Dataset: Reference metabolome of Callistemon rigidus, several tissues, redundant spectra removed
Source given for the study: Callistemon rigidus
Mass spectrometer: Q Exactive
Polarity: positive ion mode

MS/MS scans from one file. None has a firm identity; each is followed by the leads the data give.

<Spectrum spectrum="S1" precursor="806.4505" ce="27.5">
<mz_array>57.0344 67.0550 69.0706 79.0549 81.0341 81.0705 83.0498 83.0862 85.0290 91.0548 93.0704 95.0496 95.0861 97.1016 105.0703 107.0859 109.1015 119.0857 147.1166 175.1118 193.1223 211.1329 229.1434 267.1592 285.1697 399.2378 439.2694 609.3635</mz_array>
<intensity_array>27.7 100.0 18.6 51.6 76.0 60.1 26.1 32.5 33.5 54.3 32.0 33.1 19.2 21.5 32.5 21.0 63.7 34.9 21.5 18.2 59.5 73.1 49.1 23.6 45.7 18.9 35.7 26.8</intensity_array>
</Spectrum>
Best ion formula, uncertain: C39H68NO16+.
Peak assignments: 609.3635 = C33H53O10+ (loss of C6H15NO6) | 439.2694 = C24H39O7+ | 399.2378 = C21H35O7+ | 285.1697 = C15H25O5+ | 267.1592 = C15H23O4+ | 229.1434 = C12H21O4+ | 211.1329 = C12H19O3+ | 193.1223 = C12H17O2+ | 175.1118 = C12H15O+ | 147.1166 = C11H15+ | 119.0857 = C9H11+ | 109.1015 = C8H13+ | 107.0859 = C8H11+ | 105.0703 = C8H9+ | 97.1016 = C7H13+ | 95.0861 = C7H11+ | 95.0496 = C6H7O+ | 93.0704 = C7H9+ | 91.0548 = C7H7+ | 85.0290 = C4H5O2+ | 83.0862 = C6H11+ | 83.0498 = C5H7O+ | 81.0705 = C6H9+ | 81.0341 = C5H5O+ | 79.0549 = C6H7+ | 69.0706 = C5H9+ | 67.0550 = C5H7+ | 57.0344 = C3H5O+

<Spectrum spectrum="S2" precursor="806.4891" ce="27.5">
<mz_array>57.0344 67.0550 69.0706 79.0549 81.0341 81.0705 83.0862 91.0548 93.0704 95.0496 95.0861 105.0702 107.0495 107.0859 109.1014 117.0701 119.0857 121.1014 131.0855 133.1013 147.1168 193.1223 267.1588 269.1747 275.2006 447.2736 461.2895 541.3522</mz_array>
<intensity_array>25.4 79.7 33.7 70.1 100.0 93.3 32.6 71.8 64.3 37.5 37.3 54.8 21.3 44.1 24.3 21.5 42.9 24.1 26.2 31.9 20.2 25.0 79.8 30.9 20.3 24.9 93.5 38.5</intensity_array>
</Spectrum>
Small ions: 147.1168 C11H15+, 133.1013 C10H13+, 131.0855 C10H11+, 121.1014 C9H13+, 119.0857 C9H11+, 117.0701 C9H9+, 109.1014 C8H13+, 107.0859 C8H11+, 107.0495 C7H7O+, 105.0702 C8H9+, 95.0861 C7H11+, 95.0496 C6H7O+, 93.0704 C7H9+, 91.0548 C7H7+, 83.0862 C6H11+, 81.0705 C6H9+, 81.0341 C5H5O+, 79.0549 C6H7+. No formula scored well. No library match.

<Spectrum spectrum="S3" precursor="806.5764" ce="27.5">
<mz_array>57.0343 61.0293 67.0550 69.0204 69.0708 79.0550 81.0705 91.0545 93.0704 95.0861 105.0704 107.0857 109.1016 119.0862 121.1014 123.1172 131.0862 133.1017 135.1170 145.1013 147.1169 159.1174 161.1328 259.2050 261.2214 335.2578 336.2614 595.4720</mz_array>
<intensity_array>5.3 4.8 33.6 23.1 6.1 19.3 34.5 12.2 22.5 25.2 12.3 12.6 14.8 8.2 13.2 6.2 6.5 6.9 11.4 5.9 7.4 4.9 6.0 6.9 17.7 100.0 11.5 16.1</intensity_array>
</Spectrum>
Small ions: 161.1328 C12H17+, 147.1169 C11H15+, 145.1013 C11H13+, 135.1170 C10H15+, 133.1017 C10H13+, 131.0862 C10H11+, 123.1172 C9H15+, 121.1014 C9H13+, 119.0862 C9H11+, 109.1016 C8H13+, 107.0857 C8H11+, 105.0704 C8H9+, 95.0861 C7H11+, 93.0704 C7H9+, 91.0545 C7H7+, 81.0705 C6H9+. No formula scored well. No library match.

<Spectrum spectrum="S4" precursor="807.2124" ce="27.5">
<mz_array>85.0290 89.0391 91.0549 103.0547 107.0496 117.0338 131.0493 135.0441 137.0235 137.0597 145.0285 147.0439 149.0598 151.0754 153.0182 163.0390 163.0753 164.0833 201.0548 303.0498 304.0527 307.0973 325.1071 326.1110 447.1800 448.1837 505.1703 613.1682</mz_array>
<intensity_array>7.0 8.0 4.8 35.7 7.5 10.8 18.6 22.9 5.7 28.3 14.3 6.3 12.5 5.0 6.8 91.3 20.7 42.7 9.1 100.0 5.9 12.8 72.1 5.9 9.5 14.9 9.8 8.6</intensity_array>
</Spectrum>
Small ions: 107.0496 C7H7O+, 103.0547 C8H7+, 89.0391 C7H5+, 85.0290 C4H5O2+. No formula scored well. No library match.

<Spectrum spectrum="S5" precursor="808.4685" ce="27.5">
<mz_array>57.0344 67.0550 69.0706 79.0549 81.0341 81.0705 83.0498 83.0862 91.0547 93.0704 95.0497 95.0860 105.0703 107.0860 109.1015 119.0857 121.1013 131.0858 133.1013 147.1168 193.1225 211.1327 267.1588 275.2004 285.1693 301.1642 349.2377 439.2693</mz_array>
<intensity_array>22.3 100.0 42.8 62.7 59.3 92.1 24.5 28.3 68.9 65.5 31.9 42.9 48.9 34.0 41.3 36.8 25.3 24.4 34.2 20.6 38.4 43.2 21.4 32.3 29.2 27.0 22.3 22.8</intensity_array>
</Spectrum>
Best ion formula, uncertain: C39H70NO16+.
Peak assignments: 439.2693 = C24H39O7+ | 349.2377 = C21H33O4+ | 301.1642 = C15H25O6+ | 285.1693 = C15H25O5+ | 275.2004 = C18H27O2+ | 267.1588 = C15H23O4+ | 211.1327 = C12H19O3+ | 193.1225 = C12H17O2+ | 147.1168 = C11H15+ | 133.1013 = C10H13+ | 131.0858 = C10H11+ | 121.1013 = C9H13+ | 119.0857 = C9H11+ | 109.1015 = C8H13+ | 107.0860 = C8H11+ | 105.0703 = C8H9+ | 95.0860 = C7H11+ | 95.0497 = C6H7O+ | 93.0704 = C7H9+ | 91.0547 = C7H7+ | 83.0862 = C6H11+ | 83.0498 = C5H7O+ | 81.0705 = C6H9+ | 81.0341 = C5H5O+ | 79.0549 = C6H7+ | 69.0706 = C5H9+ | 67.0550 = C5H7+ | 57.0344 = C3H5O+

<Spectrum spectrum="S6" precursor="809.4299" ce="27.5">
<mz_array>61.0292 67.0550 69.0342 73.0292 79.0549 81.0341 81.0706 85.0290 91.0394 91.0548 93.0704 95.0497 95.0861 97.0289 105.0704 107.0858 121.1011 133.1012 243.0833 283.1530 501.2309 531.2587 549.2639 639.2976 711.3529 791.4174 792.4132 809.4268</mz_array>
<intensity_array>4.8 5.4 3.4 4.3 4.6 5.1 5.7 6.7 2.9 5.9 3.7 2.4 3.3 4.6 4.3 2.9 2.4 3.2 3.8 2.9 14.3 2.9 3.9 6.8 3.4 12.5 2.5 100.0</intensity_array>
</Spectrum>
Small ions: 133.1012 C10H13+, 121.1011 C9H13+, 107.0858 C8H11+, 105.0704 C8H9+, 97.0289 C5H5O2+, 95.0861 C7H11+, 95.0497 C6H7O+, 93.0704 C7H9+, 91.0548 C7H7+, 91.0394 C3H7O3+, 85.0290 C4H5O2+, 81.0706 C6H9+, 81.0341 C5H5O+. No formula scored well. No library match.

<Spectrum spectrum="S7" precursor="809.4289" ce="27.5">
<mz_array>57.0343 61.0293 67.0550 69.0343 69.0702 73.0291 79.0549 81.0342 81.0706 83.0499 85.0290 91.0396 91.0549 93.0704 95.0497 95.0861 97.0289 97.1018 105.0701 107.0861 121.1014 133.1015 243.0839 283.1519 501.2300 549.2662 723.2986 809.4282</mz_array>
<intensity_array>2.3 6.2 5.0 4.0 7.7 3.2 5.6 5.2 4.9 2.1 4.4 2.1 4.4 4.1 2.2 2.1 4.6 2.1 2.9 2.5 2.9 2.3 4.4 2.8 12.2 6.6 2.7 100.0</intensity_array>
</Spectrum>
Small ions: 133.1015 C10H13+, 121.1014 C9H13+, 107.0861 C8H11+, 105.0701 C8H9+, 97.1018 C7H13+, 97.0289 C5H5O2+, 95.0861 C7H11+, 95.0497 C6H7O+, 93.0704 C7H9+, 91.0549 C7H7+, 91.0396 C3H7O3+, 85.0290 C4H5O2+, 81.0342 C5H5O+, 79.0549 C6H7+, 69.0702 C5H9+. No formula scored well. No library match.

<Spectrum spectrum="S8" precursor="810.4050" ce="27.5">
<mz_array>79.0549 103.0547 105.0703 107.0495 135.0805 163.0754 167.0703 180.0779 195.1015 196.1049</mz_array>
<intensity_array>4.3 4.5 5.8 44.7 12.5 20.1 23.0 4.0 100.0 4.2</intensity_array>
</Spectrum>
Small ions: 135.0805 C9H11O+, 107.0495 C7H7O+, 105.0703 C8H9+. No formula scored well. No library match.
